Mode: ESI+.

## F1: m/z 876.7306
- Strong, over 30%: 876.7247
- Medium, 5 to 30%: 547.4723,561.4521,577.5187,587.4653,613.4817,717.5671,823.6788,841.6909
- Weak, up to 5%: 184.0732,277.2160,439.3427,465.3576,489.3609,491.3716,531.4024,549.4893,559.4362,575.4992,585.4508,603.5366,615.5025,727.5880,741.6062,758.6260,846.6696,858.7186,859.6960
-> Ion formula probably C53H98NO8+. tR 8.0 min.
Fragment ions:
  184.0732 C9H12O4+•
  277.2160 C18H29O2+
  465.3576 C28H49O5+
  489.3609 C30H49O5+
  491.3716 C30H51O5+
  547.4723 C35H63O4+
  549.4893 C35H65O4+
  559.4362 C35H59O5+
  561.4521 C35H61O5+
  577.5187 C37H69O4+
  587.4653 C37H63O5+
  603.5366 C39H71O4+
  615.5025 C39H67O5+
  717.5671 C44H77O7+
  758.6260 C47H84NO6+
  823.6788 C53H91O6+
  841.6909 C53H93O7+
  858.7186 C53H96NO7+
  876.7247 C53H98NO8+ precursor

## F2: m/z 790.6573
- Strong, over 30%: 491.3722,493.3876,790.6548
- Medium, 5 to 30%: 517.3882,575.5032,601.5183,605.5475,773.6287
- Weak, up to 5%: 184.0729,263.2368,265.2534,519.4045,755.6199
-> Ion formula probably C48H88NO7+. tR 8.1 min.
Fragment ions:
  491.3722 C30H51O5+
  493.3876 C30H53O5+
  517.3882 C32H53O5+
  519.4045 C32H55O5+
  575.5032 C37H67O4+
  601.5183 C39H69O4+
  605.5475 C39H73O4+
  755.6199 C48H83O6+
  773.6287 C48H85O7+
  790.6548 C48H88NO7+ precursor

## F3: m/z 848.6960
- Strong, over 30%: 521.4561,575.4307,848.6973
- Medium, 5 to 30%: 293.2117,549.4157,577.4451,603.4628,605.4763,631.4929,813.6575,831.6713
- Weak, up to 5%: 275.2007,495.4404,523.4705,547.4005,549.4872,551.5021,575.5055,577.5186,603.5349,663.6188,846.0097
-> Ion formula probably C51H94NO8+. tR 8.2 min.
Fragment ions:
  293.2117 C18H29O3+
  521.4561 C33H61O4+
  523.4705 C33H63O4+
  549.4157 C33H57O6+
  549.4872 C35H65O4+
  575.4307 C35H59O6+
  575.5055 C37H67O4+
  577.4451 C35H61O6+
  577.5186 C37H69O4+
  603.4628 C37H63O6+
  605.4763 C37H65O6+
  631.4929 C39H67O6+
  813.6575 C51H89O7+
  831.6713 C51H91O8+
  848.6973 C51H94NO8+ precursor

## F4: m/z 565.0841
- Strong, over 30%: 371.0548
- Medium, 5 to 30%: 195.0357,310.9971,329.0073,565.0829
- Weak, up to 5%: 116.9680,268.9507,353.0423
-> Candidate ion formulas, none certain: C27H22N2O8PS+ (100% of fragment height). tR 8.2 min.

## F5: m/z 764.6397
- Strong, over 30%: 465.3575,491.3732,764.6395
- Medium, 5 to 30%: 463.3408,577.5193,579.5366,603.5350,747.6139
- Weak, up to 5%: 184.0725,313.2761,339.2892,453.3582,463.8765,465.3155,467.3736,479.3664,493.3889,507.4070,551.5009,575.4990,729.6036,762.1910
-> Ion formula probably C46H86NO7+. tR 8.2 min.
Fragment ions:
  463.3408 C28H47O5+
  465.3575 C28H49O5+
  467.3736 C28H51O5+
  491.3732 C30H51O5+
  551.5009 C35H67O4+
  577.5193 C37H69O4+
  579.5366 C37H71O4+
  603.5350 C39H71O4+
  747.6139 C46H83O7+
  764.6395 C46H86NO7+ precursor

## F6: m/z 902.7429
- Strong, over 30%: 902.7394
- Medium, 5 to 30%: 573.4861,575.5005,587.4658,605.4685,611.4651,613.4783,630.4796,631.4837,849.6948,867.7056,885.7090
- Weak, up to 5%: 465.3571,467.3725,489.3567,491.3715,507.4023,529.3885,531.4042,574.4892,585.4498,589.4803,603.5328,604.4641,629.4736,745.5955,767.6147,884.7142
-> The ion is C55H100NO8+. A better scan would help confirm this. tR 8.3 min.
Fragment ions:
  465.3571 C28H49O5+
  467.3725 C28H51O5+
  489.3567 C30H49O5+
  491.3715 C30H51O5+
  507.4023 C31H55O5+
  529.3885 C33H53O5+
  531.4042 C33H55O5+
  573.4861 C37H65O4+
  575.5005 C37H67O4+
  585.4498 C37H61O5+
  587.4658 C37H63O5+
  589.4803 C37H65O5+
  603.5328 C39H71O4+
  605.4685 C36H63NO6+•
  631.4837 C38H65NO6+•
  745.5955 C46H81O7+
  849.6948 C55H93O6+
  867.7056 C55H95O7+
  884.7142 C55H96O8+•
  902.7394 C55H100NO8+ precursor

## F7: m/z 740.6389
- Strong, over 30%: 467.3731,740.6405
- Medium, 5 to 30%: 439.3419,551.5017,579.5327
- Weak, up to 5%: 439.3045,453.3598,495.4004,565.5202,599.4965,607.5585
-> Ion formula probably C44H86NO7+. tR 8.3 min.
Fragment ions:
  439.3419 C26H47O5+
  453.3598 C27H49O5+
  467.3731 C28H51O5+
  551.5017 C35H67O4+
  565.5202 C36H69O4+
  579.5327 C37H71O4+
  740.6405 C44H86NO7+ precursor

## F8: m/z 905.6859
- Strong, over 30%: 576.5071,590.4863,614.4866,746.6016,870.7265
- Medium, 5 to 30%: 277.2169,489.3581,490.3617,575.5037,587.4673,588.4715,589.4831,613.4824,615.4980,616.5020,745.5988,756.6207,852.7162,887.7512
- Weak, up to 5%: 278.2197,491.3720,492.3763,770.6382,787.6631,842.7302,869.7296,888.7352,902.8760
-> Ion formula probably C55H94NaO8+. Likely class: Glycerolipids. This ion alone may not settle the call. tR 8.4 min.
Fragment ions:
  277.2169 C18H29O2+
  614.4866 C37H67NaO5+•

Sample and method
Source: Homo sapiens
Study design: Lipidomics of subcutaneous white adipose tissue biopsies from patients carrying different hormone-sensitive lipase (HSL) variants. The design compares wild type, heterozygous and knockout HSL carriers.
Material: white subcutaneous adipose tissue
Method: QTOF positive mode
Data set: Metabolomics Workbench ST000662 - GNPS - Lipidomics of hormone-sensitive lipase variants
Tags: Metabolomics Workbench, ST000662, MS analysis
Accession: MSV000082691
